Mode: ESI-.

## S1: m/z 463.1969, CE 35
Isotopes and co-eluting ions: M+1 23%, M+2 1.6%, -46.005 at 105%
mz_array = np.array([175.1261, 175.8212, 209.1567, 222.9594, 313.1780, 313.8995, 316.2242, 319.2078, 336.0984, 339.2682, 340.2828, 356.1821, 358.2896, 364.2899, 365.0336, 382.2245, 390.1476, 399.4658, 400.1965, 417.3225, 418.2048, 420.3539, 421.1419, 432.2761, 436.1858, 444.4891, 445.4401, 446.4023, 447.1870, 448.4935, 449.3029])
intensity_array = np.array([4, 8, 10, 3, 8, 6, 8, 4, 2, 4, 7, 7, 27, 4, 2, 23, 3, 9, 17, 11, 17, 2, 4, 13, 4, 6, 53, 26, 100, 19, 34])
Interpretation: Best ion formula, uncertain: C24H31O9-. Another ion of the same compound would help confirm this. Some main peaks are unassigned, so the spectrum may be mixed. RT 5248 s.

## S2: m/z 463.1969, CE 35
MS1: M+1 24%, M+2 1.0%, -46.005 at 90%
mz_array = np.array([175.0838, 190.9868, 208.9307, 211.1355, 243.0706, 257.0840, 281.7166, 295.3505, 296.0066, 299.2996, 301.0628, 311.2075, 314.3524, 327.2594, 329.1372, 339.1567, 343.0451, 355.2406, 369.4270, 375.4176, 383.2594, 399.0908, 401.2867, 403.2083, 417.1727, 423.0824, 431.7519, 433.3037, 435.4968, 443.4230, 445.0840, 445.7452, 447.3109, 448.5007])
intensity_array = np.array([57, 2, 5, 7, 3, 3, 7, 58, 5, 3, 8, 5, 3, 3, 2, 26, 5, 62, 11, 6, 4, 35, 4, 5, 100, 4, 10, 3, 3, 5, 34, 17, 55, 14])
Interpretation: Best ion formula, uncertain: C24H31O9-. Another ion of the same compound would help confirm this. Some main peaks are unassigned, so the spectrum may be mixed. RT 5250 s.

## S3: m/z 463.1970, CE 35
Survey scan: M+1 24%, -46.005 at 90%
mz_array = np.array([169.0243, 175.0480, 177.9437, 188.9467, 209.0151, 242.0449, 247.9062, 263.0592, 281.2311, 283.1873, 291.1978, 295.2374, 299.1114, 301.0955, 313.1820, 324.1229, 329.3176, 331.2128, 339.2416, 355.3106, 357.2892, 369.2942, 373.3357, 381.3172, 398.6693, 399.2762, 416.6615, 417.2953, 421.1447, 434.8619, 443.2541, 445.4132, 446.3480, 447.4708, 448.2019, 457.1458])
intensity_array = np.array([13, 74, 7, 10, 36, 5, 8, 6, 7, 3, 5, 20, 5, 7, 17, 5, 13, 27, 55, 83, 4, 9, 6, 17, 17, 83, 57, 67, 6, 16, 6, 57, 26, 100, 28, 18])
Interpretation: Best ion formula, uncertain: C24H31O9-. Another ion of the same compound would help confirm this. Some main peaks are unassigned, so the spectrum may be mixed. RT 5252 s.

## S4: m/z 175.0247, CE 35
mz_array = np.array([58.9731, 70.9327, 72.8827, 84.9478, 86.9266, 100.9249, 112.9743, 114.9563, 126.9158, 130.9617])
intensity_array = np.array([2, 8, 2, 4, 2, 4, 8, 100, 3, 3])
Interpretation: Best ion formula, uncertain: C6H7O6-. This scan alone may not settle the call. Some main peaks are unassigned, so the spectrum may be mixed. The spectrum may be mixed. RT 5258 s.

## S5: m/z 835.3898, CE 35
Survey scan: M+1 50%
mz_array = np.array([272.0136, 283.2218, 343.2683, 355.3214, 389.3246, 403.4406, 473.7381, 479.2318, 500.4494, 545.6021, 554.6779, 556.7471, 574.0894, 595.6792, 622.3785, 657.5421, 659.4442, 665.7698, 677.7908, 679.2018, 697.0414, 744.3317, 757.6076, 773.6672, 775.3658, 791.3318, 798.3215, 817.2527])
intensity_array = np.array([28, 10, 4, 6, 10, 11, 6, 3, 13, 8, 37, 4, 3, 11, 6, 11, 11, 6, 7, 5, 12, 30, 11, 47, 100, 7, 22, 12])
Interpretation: Best ion formula, uncertain: C46H59O14-. Some main peaks are unassigned, so the spectrum may be mixed. RT 5259 s.

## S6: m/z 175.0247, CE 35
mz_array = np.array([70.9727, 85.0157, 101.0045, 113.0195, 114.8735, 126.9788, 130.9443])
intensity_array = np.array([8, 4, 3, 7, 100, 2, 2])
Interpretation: Best ion formula, uncertain: C6H7O6-. This scan alone may not settle the call. Some main peaks are unassigned, so the spectrum may be mixed. The spectrum may be mixed. RT 5260 s.

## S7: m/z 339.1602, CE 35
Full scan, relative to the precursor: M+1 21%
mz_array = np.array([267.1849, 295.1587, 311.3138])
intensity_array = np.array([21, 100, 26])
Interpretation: Best ion formula, uncertain: C21H23O4-. Another ion of the same compound would help confirm this. Some main peaks are unassigned, so the spectrum may be mixed. RT 5262 s.

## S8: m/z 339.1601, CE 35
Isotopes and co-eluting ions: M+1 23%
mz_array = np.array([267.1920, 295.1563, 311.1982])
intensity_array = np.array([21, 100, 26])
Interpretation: Best ion formula, uncertain: C21H23O4-. Another ion of the same compound would help confirm this. Some main peaks are unassigned, so the spectrum may be mixed. RT 5264 s.

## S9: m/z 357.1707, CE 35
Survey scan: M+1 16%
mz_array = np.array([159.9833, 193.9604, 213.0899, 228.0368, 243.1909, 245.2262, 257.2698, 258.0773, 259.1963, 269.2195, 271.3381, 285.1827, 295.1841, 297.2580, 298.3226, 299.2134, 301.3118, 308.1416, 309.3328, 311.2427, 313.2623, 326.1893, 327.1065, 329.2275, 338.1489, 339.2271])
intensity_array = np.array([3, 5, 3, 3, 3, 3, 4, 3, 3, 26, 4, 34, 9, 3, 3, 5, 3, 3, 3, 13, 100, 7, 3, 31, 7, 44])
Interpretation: Best ion formula, uncertain: C21H25O5-. This scan alone may not settle the call. Some main peaks are unassigned, so the spectrum may be mixed. RT 5267 s.

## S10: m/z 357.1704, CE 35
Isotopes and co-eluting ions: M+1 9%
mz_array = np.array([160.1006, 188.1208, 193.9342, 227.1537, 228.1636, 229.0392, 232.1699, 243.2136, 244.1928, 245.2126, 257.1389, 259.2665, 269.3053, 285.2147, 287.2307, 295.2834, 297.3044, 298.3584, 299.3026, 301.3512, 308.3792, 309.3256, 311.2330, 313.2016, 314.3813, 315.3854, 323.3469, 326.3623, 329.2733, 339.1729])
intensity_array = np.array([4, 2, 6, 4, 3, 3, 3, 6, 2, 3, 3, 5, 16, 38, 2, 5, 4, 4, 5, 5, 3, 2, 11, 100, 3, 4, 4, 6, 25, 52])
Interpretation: Best ion formula, uncertain: C21H25O5-. This scan alone may not settle the call. Some main peaks are unassigned, so the spectrum may be mixed. RT 5272 s.

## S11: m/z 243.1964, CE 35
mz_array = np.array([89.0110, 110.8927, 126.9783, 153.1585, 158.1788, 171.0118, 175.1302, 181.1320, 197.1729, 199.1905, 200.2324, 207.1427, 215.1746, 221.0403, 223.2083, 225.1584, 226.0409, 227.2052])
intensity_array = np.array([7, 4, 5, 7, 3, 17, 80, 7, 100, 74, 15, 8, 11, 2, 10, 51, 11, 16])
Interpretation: Best ion formula, uncertain: C14H27O3-. Some main peaks are unassigned, so the spectrum may be mixed. RT 5290 s.

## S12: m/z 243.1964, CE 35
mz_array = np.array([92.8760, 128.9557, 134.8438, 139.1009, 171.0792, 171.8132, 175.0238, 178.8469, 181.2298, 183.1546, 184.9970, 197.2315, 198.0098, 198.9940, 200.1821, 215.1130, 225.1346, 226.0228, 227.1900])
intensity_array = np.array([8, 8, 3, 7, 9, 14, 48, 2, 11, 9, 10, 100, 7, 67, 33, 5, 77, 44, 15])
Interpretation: Best ion formula, uncertain: C14H27O3-. Some main peaks are unassigned, so the spectrum may be mixed. RT 5297 s.

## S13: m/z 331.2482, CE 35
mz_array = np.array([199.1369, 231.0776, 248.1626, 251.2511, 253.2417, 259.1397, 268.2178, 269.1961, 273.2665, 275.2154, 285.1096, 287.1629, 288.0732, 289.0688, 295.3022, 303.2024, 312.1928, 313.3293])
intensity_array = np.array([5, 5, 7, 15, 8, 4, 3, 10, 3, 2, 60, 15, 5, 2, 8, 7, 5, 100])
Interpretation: Best ion formula, uncertain: C18H35O5-. Another ion of the same compound would help confirm this. Some main peaks are unassigned, so the spectrum may be mixed. RT 5319 s.

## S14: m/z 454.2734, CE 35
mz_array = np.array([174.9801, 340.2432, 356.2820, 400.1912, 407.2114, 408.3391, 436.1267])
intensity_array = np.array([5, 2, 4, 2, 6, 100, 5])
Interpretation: Best ion formula, uncertain: C26H36N3O4-. This scan alone may not settle the call. Some main peaks are unassigned, so the spectrum may be mixed. The spectrum may be mixed. RT 5321 s.

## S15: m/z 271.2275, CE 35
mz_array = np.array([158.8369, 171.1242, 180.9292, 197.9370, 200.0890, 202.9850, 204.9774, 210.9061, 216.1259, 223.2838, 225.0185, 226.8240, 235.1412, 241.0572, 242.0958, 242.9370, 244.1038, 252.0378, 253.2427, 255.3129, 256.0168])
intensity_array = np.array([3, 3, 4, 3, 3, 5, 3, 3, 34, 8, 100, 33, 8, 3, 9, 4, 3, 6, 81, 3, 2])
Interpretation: Best ion formula, uncertain: C16H31O3-. Some main peaks are unassigned, so the spectrum may be mixed. RT 5322 s.

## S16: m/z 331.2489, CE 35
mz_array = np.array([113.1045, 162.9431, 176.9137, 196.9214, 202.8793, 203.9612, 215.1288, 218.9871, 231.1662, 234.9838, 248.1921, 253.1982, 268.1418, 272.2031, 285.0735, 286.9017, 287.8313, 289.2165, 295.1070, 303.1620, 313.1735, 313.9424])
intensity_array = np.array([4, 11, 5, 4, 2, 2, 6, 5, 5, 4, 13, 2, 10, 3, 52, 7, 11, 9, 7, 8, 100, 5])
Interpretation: Best ion formula, uncertain: C18H35O5-. Another ion of the same compound would help confirm this. Some main peaks are unassigned, so the spectrum may be mixed. RT 5322 s.

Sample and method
Listed for the study as a whole: Petroselinum crispum, blank sample
Acquired on: LTQ-FT (Thermo Fisher Scientific)
Sample: treatment: cultivation shelf grown, 34S labeled; tissue: root; organism: Petroselinum crispum; cultivar: Paramount
Project: LC-MS analysis of parsley
Accession: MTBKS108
